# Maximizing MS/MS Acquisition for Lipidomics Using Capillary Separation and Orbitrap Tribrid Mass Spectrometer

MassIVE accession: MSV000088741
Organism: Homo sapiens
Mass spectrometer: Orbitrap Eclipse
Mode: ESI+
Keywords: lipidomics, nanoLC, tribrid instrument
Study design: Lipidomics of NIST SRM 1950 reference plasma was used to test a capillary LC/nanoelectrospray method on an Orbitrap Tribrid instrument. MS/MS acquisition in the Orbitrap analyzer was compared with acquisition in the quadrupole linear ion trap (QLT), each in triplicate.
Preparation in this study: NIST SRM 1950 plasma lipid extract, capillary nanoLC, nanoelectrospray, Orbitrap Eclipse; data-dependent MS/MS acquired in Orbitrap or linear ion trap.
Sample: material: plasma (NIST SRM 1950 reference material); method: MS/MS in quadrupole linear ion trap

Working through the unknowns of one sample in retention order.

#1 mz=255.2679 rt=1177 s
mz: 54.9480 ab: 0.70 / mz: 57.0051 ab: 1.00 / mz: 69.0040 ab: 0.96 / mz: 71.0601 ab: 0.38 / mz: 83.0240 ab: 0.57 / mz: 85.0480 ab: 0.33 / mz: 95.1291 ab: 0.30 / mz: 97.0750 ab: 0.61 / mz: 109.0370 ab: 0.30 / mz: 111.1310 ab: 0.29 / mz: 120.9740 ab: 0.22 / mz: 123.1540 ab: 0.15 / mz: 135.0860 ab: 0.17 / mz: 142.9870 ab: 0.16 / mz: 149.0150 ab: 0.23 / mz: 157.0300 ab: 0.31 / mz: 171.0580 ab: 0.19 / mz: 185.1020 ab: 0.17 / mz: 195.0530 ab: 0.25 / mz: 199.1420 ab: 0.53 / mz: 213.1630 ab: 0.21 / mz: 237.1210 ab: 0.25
Tentative composition C17H35O+. This scan alone may not settle the call. Much of the strong signal is not assigned to this ion.

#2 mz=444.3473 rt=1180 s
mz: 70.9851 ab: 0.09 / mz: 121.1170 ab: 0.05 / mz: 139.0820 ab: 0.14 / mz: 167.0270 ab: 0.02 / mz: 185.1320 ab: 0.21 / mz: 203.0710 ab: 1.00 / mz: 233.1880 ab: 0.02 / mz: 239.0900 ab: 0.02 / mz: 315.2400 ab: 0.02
Tentative composition C28H46NO3+.

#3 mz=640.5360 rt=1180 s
mz: 69.0271 ab: 0.05 / mz: 71.0461 ab: 0.16 / mz: 83.0170 ab: 0.05 / mz: 85.0340 ab: 0.17 / mz: 86.0700 ab: 0.05 / mz: 89.0600 ab: 1.00 / mz: 90.0290 ab: 0.13 / mz: 97.0520 ab: 0.07 / mz: 111.1430 ab: 0.07 / mz: 116.9750 ab: 0.05 / mz: 133.0720 ab: 0.74 / mz: 134.0820 ab: 0.18 / mz: 177.0311 ab: 0.20 / mz: 178.0571 ab: 0.06 / mz: 221.1540 ab: 0.06 / mz: 284.1780 ab: 0.04 / mz: 341.3761 ab: 0.04 ann: C23H49O+ / mz: 342.3830 ab: 0.08 / mz: 371.1730 ab: 0.06 / mz: 372.3210 ab: 0.08 / mz: 385.3650 ab: 0.05 / mz: 624.5170 ab: 0.16
Composition C34H74NO9+; not identified further. Class: Organooxygen compounds. This scan alone may not settle the call. Estimated probability 0.96.

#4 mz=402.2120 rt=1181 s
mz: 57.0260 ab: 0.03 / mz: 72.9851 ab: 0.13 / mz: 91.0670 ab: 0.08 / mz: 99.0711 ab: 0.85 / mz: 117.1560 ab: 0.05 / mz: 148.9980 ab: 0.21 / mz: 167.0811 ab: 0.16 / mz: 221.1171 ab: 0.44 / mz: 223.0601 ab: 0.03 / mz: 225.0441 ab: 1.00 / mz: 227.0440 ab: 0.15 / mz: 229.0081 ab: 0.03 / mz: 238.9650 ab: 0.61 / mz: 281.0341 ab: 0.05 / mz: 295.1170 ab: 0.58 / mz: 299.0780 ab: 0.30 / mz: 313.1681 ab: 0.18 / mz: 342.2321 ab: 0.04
Likely siloxane background ion. This scan alone may not settle the call. Estimated probability 0.93.

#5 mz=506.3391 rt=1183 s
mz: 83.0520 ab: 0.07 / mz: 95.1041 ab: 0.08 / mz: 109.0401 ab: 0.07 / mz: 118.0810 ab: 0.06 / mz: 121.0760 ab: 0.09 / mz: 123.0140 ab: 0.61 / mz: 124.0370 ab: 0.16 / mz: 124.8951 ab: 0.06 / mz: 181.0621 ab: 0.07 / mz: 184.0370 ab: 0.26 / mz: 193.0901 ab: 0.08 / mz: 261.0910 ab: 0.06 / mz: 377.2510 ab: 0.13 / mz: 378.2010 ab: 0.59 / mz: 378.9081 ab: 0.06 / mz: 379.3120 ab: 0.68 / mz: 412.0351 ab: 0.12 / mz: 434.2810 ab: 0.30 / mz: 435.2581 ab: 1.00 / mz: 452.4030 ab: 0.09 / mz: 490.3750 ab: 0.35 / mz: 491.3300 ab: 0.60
Tentative composition C29H49NO4P+. This scan alone may not settle the call. Much of the strong signal is not assigned to this ion.

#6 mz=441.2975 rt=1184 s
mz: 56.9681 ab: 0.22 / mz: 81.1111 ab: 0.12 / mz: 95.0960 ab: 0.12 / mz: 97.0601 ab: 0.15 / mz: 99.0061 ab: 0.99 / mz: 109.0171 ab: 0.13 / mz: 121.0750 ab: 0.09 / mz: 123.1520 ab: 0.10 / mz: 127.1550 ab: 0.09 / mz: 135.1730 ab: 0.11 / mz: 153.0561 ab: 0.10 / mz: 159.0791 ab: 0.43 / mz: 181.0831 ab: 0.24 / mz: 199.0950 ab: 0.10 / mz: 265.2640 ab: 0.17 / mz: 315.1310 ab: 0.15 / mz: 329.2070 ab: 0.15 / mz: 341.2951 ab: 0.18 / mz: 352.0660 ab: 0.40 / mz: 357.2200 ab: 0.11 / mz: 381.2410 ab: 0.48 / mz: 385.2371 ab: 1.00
Losses from the precursor: C6H8O6 to 265.2640. No confident formula. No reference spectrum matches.

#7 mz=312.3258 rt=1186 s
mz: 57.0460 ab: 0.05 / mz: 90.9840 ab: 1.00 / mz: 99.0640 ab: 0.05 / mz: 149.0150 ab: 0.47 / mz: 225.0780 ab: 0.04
Tentative composition C20H42NO+. This scan alone may not settle the call. Much of the strong signal is not assigned to this ion.

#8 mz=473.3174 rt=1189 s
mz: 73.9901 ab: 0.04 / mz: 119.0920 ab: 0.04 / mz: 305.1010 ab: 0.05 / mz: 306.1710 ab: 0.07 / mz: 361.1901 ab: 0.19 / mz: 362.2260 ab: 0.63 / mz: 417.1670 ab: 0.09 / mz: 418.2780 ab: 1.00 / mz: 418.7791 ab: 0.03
Tentative composition C29H46O3P+. This scan alone may not settle the call. Estimated probability 0.71.
Candidates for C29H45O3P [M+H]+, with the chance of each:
- CC(C)(C)c1ccc(OP(C)(=O)Oc2ccc(C(C)(C)C)cc2C(C)(C)C)c(C(C)(C)C)c1: 0.20
- bis(2,4-ditert-butylphenyl) methyl phosphite, COP(Oc1ccc(C(C)(C)C)cc1C(C)(C)C)Oc1ccc(C(C)(C)C)cc1C(C)(C)C: 0.07
- Cc1cc(C(C)(C)C)c(OP(O)Oc2ccc(C(C)(C)C)cc2C(C)(C)C)c(C(C)(C)C)c1: 0.03
- none of these: 0.70

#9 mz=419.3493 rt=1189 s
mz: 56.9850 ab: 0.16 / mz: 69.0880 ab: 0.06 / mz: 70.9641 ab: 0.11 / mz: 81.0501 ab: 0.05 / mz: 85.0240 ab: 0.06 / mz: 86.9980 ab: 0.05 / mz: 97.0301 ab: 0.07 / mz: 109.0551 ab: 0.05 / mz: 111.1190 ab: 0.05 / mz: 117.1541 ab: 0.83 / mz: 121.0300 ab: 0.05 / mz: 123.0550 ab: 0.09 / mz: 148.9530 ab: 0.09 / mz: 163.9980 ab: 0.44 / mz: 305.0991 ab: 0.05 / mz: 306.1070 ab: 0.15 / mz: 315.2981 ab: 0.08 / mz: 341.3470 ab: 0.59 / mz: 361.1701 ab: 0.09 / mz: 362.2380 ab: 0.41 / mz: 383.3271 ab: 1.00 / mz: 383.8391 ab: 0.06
Losses from the precursor: 2 H2O to 383.3271. No confident formula. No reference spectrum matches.

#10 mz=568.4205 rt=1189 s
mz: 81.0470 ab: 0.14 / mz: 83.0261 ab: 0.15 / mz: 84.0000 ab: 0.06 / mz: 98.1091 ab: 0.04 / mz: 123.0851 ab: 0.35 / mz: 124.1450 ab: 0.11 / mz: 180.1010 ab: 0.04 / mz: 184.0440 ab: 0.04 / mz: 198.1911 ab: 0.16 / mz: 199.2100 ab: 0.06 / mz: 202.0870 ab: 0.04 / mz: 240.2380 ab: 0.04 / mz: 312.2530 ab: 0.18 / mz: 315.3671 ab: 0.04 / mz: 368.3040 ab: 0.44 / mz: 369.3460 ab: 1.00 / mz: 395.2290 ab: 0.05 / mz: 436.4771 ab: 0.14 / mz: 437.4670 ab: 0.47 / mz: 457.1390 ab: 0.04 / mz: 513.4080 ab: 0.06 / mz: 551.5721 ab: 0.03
Tentative composition C32H58NO7+. This scan alone may not settle the call.

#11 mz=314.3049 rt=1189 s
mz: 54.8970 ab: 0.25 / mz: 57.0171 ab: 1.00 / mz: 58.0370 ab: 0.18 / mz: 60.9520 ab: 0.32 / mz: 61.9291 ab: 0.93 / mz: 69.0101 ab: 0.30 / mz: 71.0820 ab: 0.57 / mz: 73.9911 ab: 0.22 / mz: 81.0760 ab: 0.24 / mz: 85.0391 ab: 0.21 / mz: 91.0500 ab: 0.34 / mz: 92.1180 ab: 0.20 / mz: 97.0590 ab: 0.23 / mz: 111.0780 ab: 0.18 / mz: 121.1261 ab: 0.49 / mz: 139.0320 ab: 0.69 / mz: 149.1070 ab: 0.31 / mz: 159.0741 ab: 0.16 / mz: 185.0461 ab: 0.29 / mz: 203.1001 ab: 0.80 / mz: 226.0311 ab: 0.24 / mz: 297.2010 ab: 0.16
Tentative composition C19H40NO2+. This scan alone may not settle the call. Much of the strong signal is not assigned to this ion.

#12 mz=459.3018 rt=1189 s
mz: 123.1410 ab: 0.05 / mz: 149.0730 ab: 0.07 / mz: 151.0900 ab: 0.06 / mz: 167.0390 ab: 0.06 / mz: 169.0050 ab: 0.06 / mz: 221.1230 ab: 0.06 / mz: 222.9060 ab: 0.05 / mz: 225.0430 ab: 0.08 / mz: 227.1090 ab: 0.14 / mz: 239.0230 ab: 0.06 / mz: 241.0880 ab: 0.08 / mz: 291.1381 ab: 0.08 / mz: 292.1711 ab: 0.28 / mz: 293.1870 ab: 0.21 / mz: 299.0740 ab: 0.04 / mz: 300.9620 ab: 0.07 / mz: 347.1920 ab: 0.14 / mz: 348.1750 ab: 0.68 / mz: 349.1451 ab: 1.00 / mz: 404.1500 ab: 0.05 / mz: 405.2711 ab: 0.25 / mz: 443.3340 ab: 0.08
Tentative composition C28H44O3P+. This scan alone may not settle the call. Much of the strong signal is not assigned to this ion.

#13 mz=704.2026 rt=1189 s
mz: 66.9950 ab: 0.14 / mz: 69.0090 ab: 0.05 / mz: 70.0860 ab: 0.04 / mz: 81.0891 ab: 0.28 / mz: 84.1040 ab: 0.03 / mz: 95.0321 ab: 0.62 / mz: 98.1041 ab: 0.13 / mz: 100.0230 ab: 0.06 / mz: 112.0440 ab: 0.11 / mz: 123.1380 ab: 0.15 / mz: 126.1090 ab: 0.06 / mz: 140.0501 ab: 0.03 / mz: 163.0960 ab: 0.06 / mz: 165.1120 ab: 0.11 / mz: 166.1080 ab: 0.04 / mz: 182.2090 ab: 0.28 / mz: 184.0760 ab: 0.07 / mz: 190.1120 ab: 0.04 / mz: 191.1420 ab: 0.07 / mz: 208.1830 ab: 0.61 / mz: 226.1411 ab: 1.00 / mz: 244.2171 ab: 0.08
No confident formula. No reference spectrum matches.

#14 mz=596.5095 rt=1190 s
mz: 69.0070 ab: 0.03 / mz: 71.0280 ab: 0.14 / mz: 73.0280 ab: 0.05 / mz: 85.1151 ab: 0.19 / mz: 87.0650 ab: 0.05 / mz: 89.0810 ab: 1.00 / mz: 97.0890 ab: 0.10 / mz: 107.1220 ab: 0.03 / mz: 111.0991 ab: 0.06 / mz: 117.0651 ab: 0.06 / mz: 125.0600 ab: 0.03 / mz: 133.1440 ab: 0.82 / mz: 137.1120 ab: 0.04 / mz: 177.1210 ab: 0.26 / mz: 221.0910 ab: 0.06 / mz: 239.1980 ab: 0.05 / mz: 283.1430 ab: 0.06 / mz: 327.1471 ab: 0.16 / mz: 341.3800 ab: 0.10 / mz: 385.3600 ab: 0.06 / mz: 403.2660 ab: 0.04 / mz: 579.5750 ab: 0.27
Composition C32H70NO8+; not identified further. This scan alone may not settle the call. Much of the strong signal is not assigned to this ion.

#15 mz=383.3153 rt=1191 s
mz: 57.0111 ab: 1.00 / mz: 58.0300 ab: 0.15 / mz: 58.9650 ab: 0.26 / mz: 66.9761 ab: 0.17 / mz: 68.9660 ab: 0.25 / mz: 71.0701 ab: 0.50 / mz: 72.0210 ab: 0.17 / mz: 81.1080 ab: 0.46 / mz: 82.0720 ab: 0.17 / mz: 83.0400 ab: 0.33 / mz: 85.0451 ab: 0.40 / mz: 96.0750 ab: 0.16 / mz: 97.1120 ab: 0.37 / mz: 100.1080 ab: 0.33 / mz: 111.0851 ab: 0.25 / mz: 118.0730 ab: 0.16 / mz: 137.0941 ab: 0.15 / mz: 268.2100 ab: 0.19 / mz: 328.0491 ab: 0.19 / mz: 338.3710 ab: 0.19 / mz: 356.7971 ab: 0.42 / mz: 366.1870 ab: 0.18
Composition C23H43O4+; not identified further. This scan alone may not settle the call. Much of the strong signal is not assigned to this ion.

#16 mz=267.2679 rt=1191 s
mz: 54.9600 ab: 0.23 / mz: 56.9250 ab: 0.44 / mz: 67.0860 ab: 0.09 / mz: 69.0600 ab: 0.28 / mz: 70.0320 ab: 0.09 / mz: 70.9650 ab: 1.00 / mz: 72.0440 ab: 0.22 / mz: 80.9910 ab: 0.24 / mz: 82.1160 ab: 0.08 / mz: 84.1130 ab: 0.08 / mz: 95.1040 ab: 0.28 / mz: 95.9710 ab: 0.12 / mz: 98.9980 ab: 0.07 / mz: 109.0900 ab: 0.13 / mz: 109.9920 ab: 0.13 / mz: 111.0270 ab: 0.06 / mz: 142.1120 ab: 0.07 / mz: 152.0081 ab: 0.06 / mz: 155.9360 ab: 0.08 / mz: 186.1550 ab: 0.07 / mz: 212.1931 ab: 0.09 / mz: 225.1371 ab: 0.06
Composition C18H35O+; not identified further. This scan alone may not settle the call. Much of the strong signal is not assigned to this ion.

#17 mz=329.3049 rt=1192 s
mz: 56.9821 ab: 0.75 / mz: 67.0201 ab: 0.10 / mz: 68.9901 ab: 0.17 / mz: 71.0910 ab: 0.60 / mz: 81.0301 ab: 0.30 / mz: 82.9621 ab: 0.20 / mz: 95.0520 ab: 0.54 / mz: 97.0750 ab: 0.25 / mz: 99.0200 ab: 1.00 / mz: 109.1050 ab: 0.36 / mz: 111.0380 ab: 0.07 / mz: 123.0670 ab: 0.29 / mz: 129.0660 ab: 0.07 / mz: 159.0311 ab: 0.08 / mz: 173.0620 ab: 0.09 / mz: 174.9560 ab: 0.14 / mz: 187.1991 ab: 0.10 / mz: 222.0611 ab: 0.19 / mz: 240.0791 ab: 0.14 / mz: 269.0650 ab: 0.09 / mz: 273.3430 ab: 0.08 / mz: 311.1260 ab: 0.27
Tentative composition C20H41O3+. Much of the strong signal is not assigned to this ion.

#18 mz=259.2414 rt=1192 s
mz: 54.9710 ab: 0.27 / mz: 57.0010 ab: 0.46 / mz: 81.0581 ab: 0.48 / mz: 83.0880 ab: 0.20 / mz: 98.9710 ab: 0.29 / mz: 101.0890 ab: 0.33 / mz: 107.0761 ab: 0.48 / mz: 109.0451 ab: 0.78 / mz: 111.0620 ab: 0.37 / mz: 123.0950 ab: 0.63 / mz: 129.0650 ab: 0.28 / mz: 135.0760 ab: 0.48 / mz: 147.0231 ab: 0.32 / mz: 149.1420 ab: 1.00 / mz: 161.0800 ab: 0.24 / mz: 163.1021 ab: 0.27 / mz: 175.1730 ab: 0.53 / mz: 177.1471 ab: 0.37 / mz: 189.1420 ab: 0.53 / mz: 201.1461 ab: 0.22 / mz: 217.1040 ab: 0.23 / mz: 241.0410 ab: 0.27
No confident formula. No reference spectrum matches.

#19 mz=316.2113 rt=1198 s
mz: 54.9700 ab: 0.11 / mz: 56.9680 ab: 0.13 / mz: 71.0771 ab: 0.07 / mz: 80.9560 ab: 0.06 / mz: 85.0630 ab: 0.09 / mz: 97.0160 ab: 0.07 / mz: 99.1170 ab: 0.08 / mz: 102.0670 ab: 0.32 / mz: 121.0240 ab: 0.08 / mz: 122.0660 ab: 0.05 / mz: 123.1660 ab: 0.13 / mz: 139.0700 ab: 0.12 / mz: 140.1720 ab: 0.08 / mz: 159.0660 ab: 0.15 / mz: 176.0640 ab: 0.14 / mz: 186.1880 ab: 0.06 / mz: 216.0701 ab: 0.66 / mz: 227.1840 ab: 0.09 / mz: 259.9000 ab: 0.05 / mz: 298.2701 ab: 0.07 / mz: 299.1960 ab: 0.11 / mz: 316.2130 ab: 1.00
No confident formula. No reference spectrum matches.

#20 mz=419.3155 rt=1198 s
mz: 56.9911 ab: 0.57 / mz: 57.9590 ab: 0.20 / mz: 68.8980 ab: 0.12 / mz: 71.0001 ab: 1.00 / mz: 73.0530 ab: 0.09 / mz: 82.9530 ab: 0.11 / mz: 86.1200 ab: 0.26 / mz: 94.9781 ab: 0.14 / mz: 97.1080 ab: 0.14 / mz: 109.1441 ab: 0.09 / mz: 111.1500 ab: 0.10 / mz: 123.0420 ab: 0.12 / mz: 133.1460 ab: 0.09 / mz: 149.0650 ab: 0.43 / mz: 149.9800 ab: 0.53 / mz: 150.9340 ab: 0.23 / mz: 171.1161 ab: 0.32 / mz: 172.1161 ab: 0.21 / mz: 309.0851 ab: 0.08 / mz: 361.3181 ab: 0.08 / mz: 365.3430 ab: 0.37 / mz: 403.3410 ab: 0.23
Tentative composition C26H43O4+. Much of the strong signal is not assigned to this ion.

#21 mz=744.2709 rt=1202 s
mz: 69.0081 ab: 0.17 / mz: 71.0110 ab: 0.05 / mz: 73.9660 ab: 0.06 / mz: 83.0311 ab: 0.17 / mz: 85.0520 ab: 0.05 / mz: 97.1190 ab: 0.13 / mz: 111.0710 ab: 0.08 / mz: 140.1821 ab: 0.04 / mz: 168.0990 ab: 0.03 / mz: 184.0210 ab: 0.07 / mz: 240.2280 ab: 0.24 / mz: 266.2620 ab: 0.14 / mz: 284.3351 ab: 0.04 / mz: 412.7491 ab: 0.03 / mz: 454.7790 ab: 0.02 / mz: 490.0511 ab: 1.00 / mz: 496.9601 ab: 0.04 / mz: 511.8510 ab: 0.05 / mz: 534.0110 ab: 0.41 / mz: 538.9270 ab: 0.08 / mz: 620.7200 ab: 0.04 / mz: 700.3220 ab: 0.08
Tentative composition C33H46NO18+. This scan alone may not settle the call.

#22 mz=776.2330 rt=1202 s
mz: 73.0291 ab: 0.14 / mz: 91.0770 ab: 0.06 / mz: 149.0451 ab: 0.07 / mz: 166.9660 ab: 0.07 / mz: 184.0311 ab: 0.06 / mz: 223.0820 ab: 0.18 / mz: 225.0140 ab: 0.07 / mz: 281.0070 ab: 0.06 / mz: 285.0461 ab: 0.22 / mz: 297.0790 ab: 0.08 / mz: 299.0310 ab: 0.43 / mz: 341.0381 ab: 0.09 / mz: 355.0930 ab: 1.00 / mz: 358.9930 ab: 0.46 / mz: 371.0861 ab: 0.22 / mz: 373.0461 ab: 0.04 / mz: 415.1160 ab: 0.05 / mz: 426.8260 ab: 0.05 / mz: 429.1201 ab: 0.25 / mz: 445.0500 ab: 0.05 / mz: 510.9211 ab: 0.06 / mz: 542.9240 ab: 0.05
Likely siloxane background ion. This scan alone may not settle the call. Estimated probability 0.93.
